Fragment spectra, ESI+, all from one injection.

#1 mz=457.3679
137.128 6,
243.213 7,
249.187 5,
289.209 5,
411.361 13 C29H47O+,
421.342 7 C30H45O+,
439.356 100 C30H47O2+,
440.359 20,
455.366 16,
457.368 61
Annotation: C30H49O3+; most likely C30H48O3 as [M+H]+. No structure assigned. Retention time: 347 s.

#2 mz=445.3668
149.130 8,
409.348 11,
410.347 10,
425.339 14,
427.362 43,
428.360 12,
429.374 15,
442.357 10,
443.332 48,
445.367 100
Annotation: Best ion formula, uncertain: C29H49O3+. Retention time: 343 s.

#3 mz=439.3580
137.126 1,
175.144 1,
191.182 1,
233.153 2 C15H21O2+,
233.188 1 C16H25O+,
287.235 2 C20H31O+,
301.216 1 C20H29O2+,
421.344 1 C30H45O+,
437.342 2,
439.357 100 C30H47O2+ (precursor)
Annotation: Best ion formula, uncertain: C30H47O2+. Retention time: 351 s.

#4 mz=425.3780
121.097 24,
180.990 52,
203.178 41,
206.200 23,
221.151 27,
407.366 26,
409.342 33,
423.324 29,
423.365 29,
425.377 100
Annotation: Best ion formula, uncertain: C30H49O+. Retention time: 339 s.

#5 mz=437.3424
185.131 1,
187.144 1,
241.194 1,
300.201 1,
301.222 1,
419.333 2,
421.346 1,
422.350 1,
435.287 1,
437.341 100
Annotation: Best ion formula, uncertain: C30H45O2+. A better scan would help confirm this. Retention time: 345 s.

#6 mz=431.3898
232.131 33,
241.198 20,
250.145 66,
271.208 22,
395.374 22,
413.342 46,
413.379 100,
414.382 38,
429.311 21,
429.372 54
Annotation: Best ion formula, uncertain: C29H51O2+. A better scan would help confirm this. Retention time: 341 s.

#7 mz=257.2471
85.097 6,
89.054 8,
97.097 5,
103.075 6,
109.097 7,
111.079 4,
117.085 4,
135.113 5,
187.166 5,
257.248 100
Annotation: Best ion formula, uncertain: C16H33O2+. Retention time: 326 s.

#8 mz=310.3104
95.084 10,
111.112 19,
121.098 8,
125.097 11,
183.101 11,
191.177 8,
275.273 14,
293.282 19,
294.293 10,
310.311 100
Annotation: Best ion formula, uncertain: C20H40NO+. Retention time: 335 s.

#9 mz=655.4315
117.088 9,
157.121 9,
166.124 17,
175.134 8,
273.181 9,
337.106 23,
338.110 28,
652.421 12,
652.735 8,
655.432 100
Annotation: Best ion formula, uncertain: C36H65KNaO6+. Another ion of the same compound would help confirm this. Retention time: 346 s.

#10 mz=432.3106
120.041 18,
138.053 100 C7H8NO2+,
139.109 34,
140.110 15,
232.130 26 C14H18NO2+,
250.143 76 C14H20NO3+,
251.142 10,
276.197 27 C17H26NO2+,
294.172 21 C16H24NO4+,
432.309 11 C26H42NO4+ (precursor)
Annotation: Best ion formula, uncertain: C26H42NO4+. A better scan would help confirm this. Retention time: 344 s.

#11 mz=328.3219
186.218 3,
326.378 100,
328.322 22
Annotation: Best ion formula, uncertain: C20H42NO2+. Much of the strong signal is not assigned to this ion. Retention time: 335 s.

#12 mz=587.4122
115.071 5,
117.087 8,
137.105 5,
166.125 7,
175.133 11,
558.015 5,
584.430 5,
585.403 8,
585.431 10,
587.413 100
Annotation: Best ion formula, uncertain: C30H60NaO9+. A better scan would help confirm this. Retention time: 327 s.

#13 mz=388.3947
296.331 10 C20H42N+,
297.336 2,
388.395 100 C27H50N+ (precursor)
Annotation: [M]+ of C27H50N; probably N-Benzyldimethylstearyl ammonium, CCCCCCCCCCCCCCCCCC[N+](C)(C)Cc1ccccc1 or a near isomer. Class: Benzene and substituted derivatives. Retention time: 344 s.
Possible structures for C27H50N [M]+ (probability): N-Benzyldimethylstearyl ammonium, CCCCCCCCCCCCCCCCCC[N+](C)(C)Cc1ccccc1 (73%) | benzyl-dipropyl-tetradecylazanium, CCCCCCCCCCCCCC[N+](CCC)(CCC)Cc1ccccc1 (4%) | not listed (23%)

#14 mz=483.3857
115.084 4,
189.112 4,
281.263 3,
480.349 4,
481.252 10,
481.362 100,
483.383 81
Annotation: Best ion formula, uncertain: C30H52NaO3+. A better scan would help confirm this. Retention time: 334 s.

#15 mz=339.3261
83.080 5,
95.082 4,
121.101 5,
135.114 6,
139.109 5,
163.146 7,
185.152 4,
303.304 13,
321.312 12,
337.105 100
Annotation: Best ion formula, uncertain: C22H43O2+. Much of the strong signal is not assigned to this ion. Retention time: 325 s.

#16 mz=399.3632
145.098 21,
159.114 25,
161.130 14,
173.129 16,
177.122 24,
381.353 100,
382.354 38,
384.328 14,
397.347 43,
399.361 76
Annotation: Best ion formula, uncertain: C28H47O+. Retention time: 350 s.

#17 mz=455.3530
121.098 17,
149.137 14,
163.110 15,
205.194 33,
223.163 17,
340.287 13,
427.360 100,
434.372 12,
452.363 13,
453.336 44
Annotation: Best ion formula, uncertain: C30H47O3+. Retention time: 342 s.

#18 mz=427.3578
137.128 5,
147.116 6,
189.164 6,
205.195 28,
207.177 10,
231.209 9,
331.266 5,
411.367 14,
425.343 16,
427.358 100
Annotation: Best ion formula, uncertain: C29H47O2+. Retention time: 342 s.

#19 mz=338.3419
83.080 3,
97.096 3,
111.113 3,
128.104 4,
142.120 3 C8H16NO+,
156.137 3 C9H18NO+,
303.304 8 C22H39+,
321.315 17 C22H41O+,
322.318 5,
338.342 100 C22H44NO+ (precursor)
Annotation: C22H44NO+; most likely C22H43NO as [M+H]+. No structure assigned. A better scan would help confirm this. Retention time: 355 s.

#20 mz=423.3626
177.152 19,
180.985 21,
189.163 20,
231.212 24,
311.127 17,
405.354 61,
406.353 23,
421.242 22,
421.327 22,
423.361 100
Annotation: Best ion formula, uncertain: C30H47O+. Retention time: 328 s.

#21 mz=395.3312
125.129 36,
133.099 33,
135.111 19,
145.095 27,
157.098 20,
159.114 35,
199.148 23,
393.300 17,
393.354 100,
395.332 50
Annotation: Best ion formula, uncertain: C28H43O+. Retention time: 345 s.

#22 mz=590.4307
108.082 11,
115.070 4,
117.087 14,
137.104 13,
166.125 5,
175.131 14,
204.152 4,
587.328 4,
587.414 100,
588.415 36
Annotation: Low-mass fragments fit 108.082 C7H10N+. Ranked ion formulas (unconfirmed): C30H60N3O8+ (score 0.10, explains 73%). Retention time: 327 s.

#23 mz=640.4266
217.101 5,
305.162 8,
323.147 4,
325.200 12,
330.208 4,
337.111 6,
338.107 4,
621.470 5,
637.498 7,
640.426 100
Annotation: No confident match or formula. Retention time: 336 s.

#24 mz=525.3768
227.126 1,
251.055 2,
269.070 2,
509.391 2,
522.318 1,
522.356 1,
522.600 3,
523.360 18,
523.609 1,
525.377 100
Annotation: Best ion formula, uncertain: C28H54NaO7+. A better scan would help confirm this. Retention time: 332 s.

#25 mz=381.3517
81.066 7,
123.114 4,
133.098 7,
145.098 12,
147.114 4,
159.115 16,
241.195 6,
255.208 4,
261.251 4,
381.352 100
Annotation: Best ion formula, uncertain: C28H45+. A better scan would help confirm this. Retention time: 349 s.

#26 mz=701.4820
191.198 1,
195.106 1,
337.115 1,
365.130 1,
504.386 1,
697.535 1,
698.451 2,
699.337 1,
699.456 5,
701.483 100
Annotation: Best ion formula, uncertain: C36H70NaO11+. A better scan would help confirm this. Retention time: 329 s.

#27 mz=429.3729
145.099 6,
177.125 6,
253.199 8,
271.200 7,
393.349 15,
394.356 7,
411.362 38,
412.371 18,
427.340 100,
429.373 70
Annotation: Best ion formula, uncertain: C29H49O2+. Retention time: 329 s.

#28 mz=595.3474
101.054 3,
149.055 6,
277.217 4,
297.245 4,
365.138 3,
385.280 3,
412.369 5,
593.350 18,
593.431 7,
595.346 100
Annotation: Best ion formula, uncertain: C30H52NaO10+. Another ion of the same compound would help confirm this. Retention time: 337 s.

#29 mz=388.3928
137.130 1,
189.160 1,
192.984 1,
294.289 1,
296.333 11 C20H42N+,
297.331 2,
325.331 1,
332.118 1,
386.350 2,
388.395 100 C27H50N+ (precursor)
Annotation: [M]+ of C27H50N; a weak lead is N-Benzyldimethylstearyl ammonium, CCCCCCCCCCCCCCCCCC[N+](C)(C)Cc1ccccc1 or something close to it. Class: Benzene and substituted derivatives. Retention time: 338 s.
Possible structures for C27H50N [M]+ (probability): N-Benzyldimethylstearyl ammonium, CCCCCCCCCCCCCCCCCC[N+](C)(C)Cc1ccccc1 (58%) | benzyl-methyl-octyl-undecylazanium, CCCCCCCCCCC[N+](C)(CCCCCCCC)Cc1ccccc1 (5%) | benzyl-diethyl-hexadecylazanium, CCCCCCCCCCCCCCCC[N+](CC)(CC)Cc1ccccc1 (4%) | not listed (33%)

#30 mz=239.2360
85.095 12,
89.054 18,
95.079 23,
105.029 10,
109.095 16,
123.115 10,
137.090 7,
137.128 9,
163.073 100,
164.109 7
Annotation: Best ion formula, uncertain: C16H31O+. Another ion of the same compound would help confirm this. Much of the strong signal is not assigned to this ion. Retention time: 327 s.

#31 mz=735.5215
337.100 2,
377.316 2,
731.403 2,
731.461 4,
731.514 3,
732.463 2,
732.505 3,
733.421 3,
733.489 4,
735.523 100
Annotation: Best ion formula, uncertain: C37H76NaO12+. Another ion of the same compound would help confirm this. Retention time: 326 s.

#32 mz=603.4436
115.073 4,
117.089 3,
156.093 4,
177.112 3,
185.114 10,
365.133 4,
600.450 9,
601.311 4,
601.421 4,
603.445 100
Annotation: The ion is C31H64NaO9+. Another ion of the same compound would help confirm this. Retention time: 329 s.

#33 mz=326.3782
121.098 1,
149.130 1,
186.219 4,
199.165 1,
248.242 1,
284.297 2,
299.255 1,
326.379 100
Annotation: Best ion formula, uncertain: C22H48N+. Retention time: 332 s.

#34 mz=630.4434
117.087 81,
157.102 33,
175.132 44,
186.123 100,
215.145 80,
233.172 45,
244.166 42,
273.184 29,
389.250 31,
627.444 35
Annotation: Best ion formula, uncertain: C36H60N3O6+. The call may need more than this one scan. Retention time: 333 s.

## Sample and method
Species: Homo sapiens
Acquired on: maXis
This injection: clinical group: healthy; material: skin
Project: DrugMetabolism
Keywords: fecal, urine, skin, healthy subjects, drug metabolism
